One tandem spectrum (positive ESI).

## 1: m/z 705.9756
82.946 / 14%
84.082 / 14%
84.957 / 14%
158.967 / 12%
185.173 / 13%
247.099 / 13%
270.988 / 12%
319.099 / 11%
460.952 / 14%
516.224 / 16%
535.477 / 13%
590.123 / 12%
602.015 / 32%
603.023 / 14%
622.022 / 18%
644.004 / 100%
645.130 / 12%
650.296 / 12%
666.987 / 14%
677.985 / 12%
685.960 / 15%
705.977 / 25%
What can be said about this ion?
Losses from the precursor: CO to 677.985. Small ions: 84.082 C5H10N+. RT = 3.4 min

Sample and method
Instrument: maXis
Study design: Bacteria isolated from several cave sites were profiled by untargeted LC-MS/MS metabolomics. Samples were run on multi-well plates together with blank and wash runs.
This injection: run type: blank
Study: Cave Bacteria Metabolic Profiling
Accession: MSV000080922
